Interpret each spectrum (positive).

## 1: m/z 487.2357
**moderate (5 to 20%)** 197.133 [C15H17+]	145.101 [C11H13+]	389.268 [C24H37O4+]	147.117 [C11H15+]	159.117 [C12H15+]	308.245	81.070 [C6H9+]	95.086 [C7H11+]	199.148 [C15H19+]	271.169 [C18H23O2+]	213.164 [C16H21+]	109.101 [C8H13+]	107.085 [C8H11+]	244.142	161.133 [C12H17+]	121.101	119.086 [C9H11+]	133.101	372.262	225.164 [C17H21+]	93.070 [C7H9+]	157.101 [C12H13+]
**intense (over 20%)** 353.248	243.138 [C16H19O2+]	307.241 [C23H31+]	371.258	335.237	354.251
Best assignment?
Likely formula C24H38O8S ([M+H]+, ion C24H39O8S+). Likely class: Steroids and steroid derivatives. Confidence 0.93. Observed at 3.5 min.

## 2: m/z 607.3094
**faint (up to 5%)** 427.215	315.135	482.227	445.228	359.160	543.194	86.097	89.060	182.081	525.186	464.218
**moderate (5 to 20%)** 301.154 [C17H21N2O3+]	124.076 [C7H10NO+]	181.106	304.173	317.149 [C17H21N2O4+]
**intense (over 20%)** 180.102 [C10H14NO2+]	303.170 [C17H23N2O3+]
What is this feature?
Tentative composition C33H43N4O7+. Confidence 0.82. Observed at 3.5 min.

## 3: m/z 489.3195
**intense (over 20%)** 354.251	159.117 [C12H15+]	145.101 [C11H13+]	173.133 [C13H17+]	308.245	95.086 [C7H11+]	244.141	161.133 [C12H17+]	133.101	81.070 [C6H9+]	107.086 [C8H11+]	93.070 [C7H9+]	372.260	243.138 [C16H19O2+]	121.101	119.086 [C9H11+]	147.117 [C11H15+]	105.070 [C8H9+]	185.133 [C14H17+]	489.324 [precursor]	109.101 [C8H13+]	175.148 [C13H19+]	233.154 [C15H21O2+]	353.248 [C24H33O2+]	131.086 [C10H11+]	135.117 [C10H15+]	171.117 [C13H15+]	157.101 [C12H13+]
What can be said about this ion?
Tentative composition C29H45O6+. Confidence 0.53. Observed at 3.5 min.

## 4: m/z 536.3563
**intense (over 20%)** 128.071	81.070 [C6H9+]	107.086 [C8H11+]	95.085 [C7H11+]	119.086 [C9H11+]	147.117 [C11H15+]	159.117 [C12H15+]	173.132 [C13H17+]	109.101 [C8H13+]	125.096 [C8H13O+]	133.101	145.102 [C11H13+]	109.065 [C7H9O+]	93.070 [C7H9+]	121.101	135.080 [C9H11O+]	187.148 [C14H19+]	135.117 [C10H15+]	111.080 [C7H11O+]	157.101 [C12H13+]	149.096 [C10H13O+]	95.049 [C6H7O+]	86.096	70.065	171.117 [C13H15+]	69.070 [C5H9+]	185.132 [C14H17+]	105.070 [C8H9+]
Which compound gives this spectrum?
Composition C30H50NO7+; not identified further. A better scan would help confirm this. Confidence 0.95. Observed at 3.5 min.

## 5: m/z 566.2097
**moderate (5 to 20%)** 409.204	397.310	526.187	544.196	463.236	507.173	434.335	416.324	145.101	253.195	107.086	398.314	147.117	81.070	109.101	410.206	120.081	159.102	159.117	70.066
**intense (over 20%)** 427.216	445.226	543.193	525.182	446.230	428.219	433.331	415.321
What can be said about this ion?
Tentative composition C31H33O10+. What was isolated is the M+1 isotope of that ion. Observed at 3.5 min.

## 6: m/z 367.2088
**faint (up to 5%)** 297.220	349.200 [C18H30NaO5+]	95.086 [C7H11+]	107.086 [C8H11+]	332.224	350.237	147.117 [C11H15+]	263.083	81.070 [C6H9+]	119.086 [C9H11+]	72.081	202.122	109.101 [C8H13+]	219.152	167.106 [C10H15O2+]	173.133 [C13H17+]	121.101	261.185 [C17H25O2+]	285.185	93.070 [C7H9+]	239.179	135.117 [C10H15+]	269.190	85.065 [C5H9O+]
**moderate (5 to 20%)** 131.049 [C9H7O+]	315.231	333.242
**intense (over 20%)** 367.209 [precursor]
Which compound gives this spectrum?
Tentative composition C18H32NaO6+. Confidence 0.68. Observed at 3.5 min.

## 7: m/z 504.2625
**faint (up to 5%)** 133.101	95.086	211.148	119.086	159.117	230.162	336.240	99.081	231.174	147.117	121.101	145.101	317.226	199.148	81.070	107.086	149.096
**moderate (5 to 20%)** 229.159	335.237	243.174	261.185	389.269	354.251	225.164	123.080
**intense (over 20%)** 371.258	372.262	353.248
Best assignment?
Composition C24H42NO8S+; not identified further. Observed at 3.5 min.

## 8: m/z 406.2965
**moderate (5 to 20%)** 95.086 [C7H11+]	261.186 [C17H25O2+]	387.253	133.101	243.174 [C17H23O+]	389.269 [C24H37O4+]	123.080 [C8H11O+]	211.148 [C16H19+]	225.164	107.086 [C8H11+]	81.070 [C6H9+]	147.117 [C11H15+]	159.117 [C12H15+]	145.101 [C11H13+]	369.243	119.086 [C9H11+]	121.101	157.101 [C12H13+]	197.133 [C15H17+]	213.164 [C16H21+]	243.138	109.101 [C8H13+]	307.240
**intense (over 20%)** 371.258 [C24H35O3+]	353.248 [C24H33O2+]	229.159 [C16H21O+]	372.262	335.237 [C24H31O+]
What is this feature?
Likely formula C24H36O4 ([M+NH4]+, ion C24H40NO4+). Likely class: Steroids and steroid derivatives. A better scan would help confirm this. Confidence 0.81. Observed at 3.5 min.
Chance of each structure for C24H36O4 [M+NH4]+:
- 3,12-Diketocholanic acid, CC(CCC(=O)O)C1CCC2C3CCC4CC(=O)CCC4(C)C3CC(=O)C12C 36%
- 3,6-Diketocholanic acid, CC(CCC(=O)O)C1CCC2C3CC(=O)C4CC(=O)CCC4(C)C3CCC12C 4%
- other 60%

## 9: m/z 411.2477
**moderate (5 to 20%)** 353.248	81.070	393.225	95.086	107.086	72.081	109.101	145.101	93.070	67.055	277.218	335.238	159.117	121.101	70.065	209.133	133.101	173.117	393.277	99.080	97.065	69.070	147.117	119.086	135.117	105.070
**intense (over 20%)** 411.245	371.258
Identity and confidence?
Small ions: 159.117 C12H15+, 147.117 C11H15+, 145.101 C11H13+, 135.117 C10H15+, 119.086 C9H11+, 109.101 C8H13+, 107.086 C8H11+, 105.070 C8H9+, 95.086 C7H11+, 93.070 C7H9+, 81.070 C6H9+, 72.081 C4H10N+, 70.065 C4H8N+, 69.070 C5H9+, 67.055 C5H7+. Often a marker: 70.065 (proline immonium); isomers are possible. Observed at 3.5 min.

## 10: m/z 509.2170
**faint (up to 5%)** 135.117 [C10H15+]	161.132 [C12H17+]	189.112 [C9H17O4+]	151.111 [C10H15O+]	97.101 [C7H13+]	145.101	69.070
**moderate (5 to 20%)** 104.107	89.060 [C4H9O2+]	277.217 [C18H29O2+]	86.097	121.101	81.070 [C6H9+]	95.085 [C7H11+]	109.101 [C8H13+]	107.085 [C8H11+]	119.085 [C9H11+]	120.066	159.117 [C12H15+]	125.096 [C8H13O+]	133.086	147.117 [C11H15+]	133.101	93.070 [C7H9+]	84.081
**intense (over 20%)** 411.251 [C24H36NaO4+]	412.254	184.073 [C9H12O4+•]
Identity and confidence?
Likely formula C24H38O8S ([M+Na]+, ion C24H38NaO8S+). Likely class: Steroids and steroid derivatives. A better scan would help confirm this. Confidence 0.90. Observed at 3.5 min.
Chance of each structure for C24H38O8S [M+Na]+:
- CC(CCC(=O)O)C1CCC2C3C(O)CC4CC(OS(=O)(=O)O)CCC4(C)C3CC(=O)C12C (in silico) 12%
- CC(CCC(=O)O)C1CCC2C3C(OS(=O)(=O)O)CC4CC(=O)CCC4(C)C3CC(O)C12C 11%
- CC(CCC(=O)O)C1CCC2C3C(=O)CC4CC(O)CCC4(C)C3CC(OS(=O)(=O)O)C12C (in silico) 3%
- other 74%

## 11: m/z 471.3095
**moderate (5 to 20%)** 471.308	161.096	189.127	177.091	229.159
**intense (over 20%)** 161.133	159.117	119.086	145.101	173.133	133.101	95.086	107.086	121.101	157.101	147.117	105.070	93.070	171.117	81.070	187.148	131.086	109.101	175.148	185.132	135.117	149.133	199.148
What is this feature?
Small ions: 173.133 C13H17+, 171.117 C13H15+, 161.133 C12H17+, 159.117 C12H15+, 157.101 C12H13+, 149.133 C11H17+, 147.117 C11H15+, 145.101 C11H13+, 135.117 C10H15+, 131.086 C10H11+, 119.086 C9H11+, 109.101 C8H13+, 107.086 C8H11+, 105.070 C8H9+, 95.086 C7H11+, 93.070 C7H9+, 81.070 C6H9+. Observed at 3.5 min.

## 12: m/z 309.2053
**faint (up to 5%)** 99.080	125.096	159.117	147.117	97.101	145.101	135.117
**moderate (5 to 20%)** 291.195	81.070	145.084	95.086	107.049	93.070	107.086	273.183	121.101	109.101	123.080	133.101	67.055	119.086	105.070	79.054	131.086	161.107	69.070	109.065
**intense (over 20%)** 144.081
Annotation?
Composition C18H29O4+; not identified further. Much of the strong signal is not assigned to this ion. Observed at 3.5 min.

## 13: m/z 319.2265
**moderate (5 to 20%)** 123.044 [C7H7O2+]	163.149 [C12H19+]	93.070 [C7H9+]	133.101	301.215 [C20H29O2+]	119.086 [C9H11+]	131.086 [C10H11+]	147.117 [C11H15+]	69.070 [C5H9+]	67.055 [C5H7+]	302.157	229.134	159.117 [C12H15+]	145.101 [C11H13+]	161.132 [C12H17+]	79.054 [C6H7+]	105.070 [C8H9+]	91.054 [C7H7+]	135.117 [C10H15+]
**intense (over 20%)** 301.154	107.085 [C8H11+]	81.070 [C6H9+]	167.070 [C9H11O3+]	95.086 [C7H11+]	109.101 [C8H13+]	123.117 [C9H15+]	121.101	319.229 [precursor]
What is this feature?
Composition C20H31O3+; not identified further. Confidence 1.00. Observed at 3.5 min.

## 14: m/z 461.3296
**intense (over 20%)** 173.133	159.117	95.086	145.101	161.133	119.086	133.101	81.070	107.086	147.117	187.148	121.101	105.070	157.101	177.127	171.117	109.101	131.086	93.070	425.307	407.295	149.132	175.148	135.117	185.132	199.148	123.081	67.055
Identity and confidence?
Tentative formulas, best first: C25H49O5S+ 0.64. Top candidate: [M+H]+ of C25H48O5S. Under C25H49O5S+: assigned ions: 425.307 C25H45O3S+, 199.148 C15H19+, 187.148 C14H19+, 185.132 C14H17+, 177.127 C12H17O+, 175.148 C13H19+, 173.133 C13H17+, 171.117 C13H15+, 161.133 C12H17+, 159.117 C12H15+, 157.101 C12H13+, 149.132 C11H17+, 147.117 C11H15+, 145.101 C11H13+, 135.117 C10H15+, 131.086 C10H11+, 123.081 C8H11O+, 119.086 C9H11+, 109.101 C8H13+, 107.086 C8H11+, 105.070 C8H9+, 95.086 C7H11+, 93.070 C7H9+, 81.070 C6H9+, 67.055 C5H7+. Observed at 3.5 min.

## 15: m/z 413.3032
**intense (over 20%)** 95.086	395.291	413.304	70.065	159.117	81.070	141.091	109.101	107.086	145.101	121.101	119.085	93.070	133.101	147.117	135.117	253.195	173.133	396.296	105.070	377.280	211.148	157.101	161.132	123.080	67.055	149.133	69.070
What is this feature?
Small ions: 173.133 C13H17+, 161.132 C12H17+, 159.117 C12H15+, 157.101 C12H13+, 149.133 C11H17+, 147.117 C11H15+, 145.101 C11H13+, 135.117 C10H15+, 119.085 C9H11+, 109.101 C8H13+, 107.086 C8H11+, 105.070 C8H9+, 95.086 C7H11+, 93.070 C7H9+, 81.070 C6H9+, 70.065 C4H8N+, 69.070 C5H9+, 67.055 C5H7+. Often a marker: 70.065 (proline immonium); isomers are possible. Observed at 3.5 min.

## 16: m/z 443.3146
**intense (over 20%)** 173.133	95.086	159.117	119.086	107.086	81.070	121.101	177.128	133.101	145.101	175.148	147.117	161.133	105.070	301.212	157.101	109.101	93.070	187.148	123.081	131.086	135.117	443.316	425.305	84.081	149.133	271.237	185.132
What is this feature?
Mass differences fit H2O to 425.305. Small ions: 173.133 C13H17+, 161.133 C12H17+, 159.117 C12H15+, 157.101 C12H13+, 149.133 C11H17+, 147.117 C11H15+, 145.101 C11H13+, 135.117 C10H15+, 131.086 C10H11+, 119.086 C9H11+, 109.101 C8H13+, 107.086 C8H11+, 105.070 C8H9+, 95.086 C7H11+, 93.070 C7H9+, 84.081 C5H10N+, 81.070 C6H9+. Often a marker: 84.081 (lysine or pipecolate immonium); isomers are possible. Observed at 3.6 min.

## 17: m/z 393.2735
**faint (up to 5%)** 119.086 [C9H11+]	147.117 [C11H15+]	69.070 [C5H9+]	145.101 [C11H13+]
**moderate (5 to 20%)** 393.276 [precursor]	328.227 [C21H30NO2+]	88.076 [C4H10NO+]	121.101	107.086 [C8H11+]	376.267	93.070 [C7H9+]	79.054 [C6H7+]	243.174 [C17H23O+]	81.070 [C6H9+]	67.055 [C5H7+]	109.101 [C8H13+]	95.086 [C7H11+]	271.169	225.164	358.243	147.081 [C10H11O+]	151.075 [C9H11O2+]	253.159	201.091 [C13H13O2+]
**intense (over 20%)** 70.065 [C4H8N+]	87.092 [C4H11N2+]	375.264 [C22H35N2O3+]	357.253 [C22H33N2O2+]
What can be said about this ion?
Likely formula C22H36N2O4 ([M+H]+, ion C22H37N2O4+). Confidence 0.84. Observed at 3.6 min.

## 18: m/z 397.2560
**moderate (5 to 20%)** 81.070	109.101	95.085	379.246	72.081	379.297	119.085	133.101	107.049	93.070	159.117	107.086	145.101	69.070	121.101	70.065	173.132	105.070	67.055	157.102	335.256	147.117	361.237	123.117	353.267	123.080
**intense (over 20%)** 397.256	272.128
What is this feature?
Mass differences fit H2O to 379.246, 2 H2O to 361.237, CO2 to 353.267. Small ions: 159.117 C12H15+, 157.102 C12H13+, 147.117 C11H15+, 145.101 C11H13+, 123.117 C9H15+, 119.085 C9H11+, 109.101 C8H13+, 107.086 C8H11+, 105.070 C8H9+, 95.085 C7H11+, 93.070 C7H9+, 81.070 C6H9+, 72.081 C4H10N+, 70.065 C4H8N+, 69.070 C5H9+, 67.055 C5H7+. Often a marker: 70.065 (proline immonium); isomers are possible. Observed at 3.6 min.

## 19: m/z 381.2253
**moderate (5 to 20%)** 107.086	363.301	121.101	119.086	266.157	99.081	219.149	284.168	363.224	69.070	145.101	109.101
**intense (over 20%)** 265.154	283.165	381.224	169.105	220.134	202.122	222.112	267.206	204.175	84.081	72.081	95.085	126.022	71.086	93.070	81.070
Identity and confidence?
Small ions: 145.101 C11H13+, 119.086 C9H11+, 109.101 C8H13+, 107.086 C8H11+, 95.085 C7H11+, 93.070 C7H9+, 84.081 C5H10N+, 81.070 C6H9+, 72.081 C4H10N+, 71.086 C5H11+, 69.070 C5H9+. Often a marker: 84.081 (lysine or pipecolate immonium); isomers are possible. Observed at 3.6 min.

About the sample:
Sample origin: Mus musculus
Instrument: Q Exactive
Study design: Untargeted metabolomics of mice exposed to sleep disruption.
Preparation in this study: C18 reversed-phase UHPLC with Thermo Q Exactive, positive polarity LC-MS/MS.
Strain: C57BL/6N
Method: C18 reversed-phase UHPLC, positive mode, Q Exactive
Treatment: sleep disruption (group not specified)
Title: ONR MouseStudy
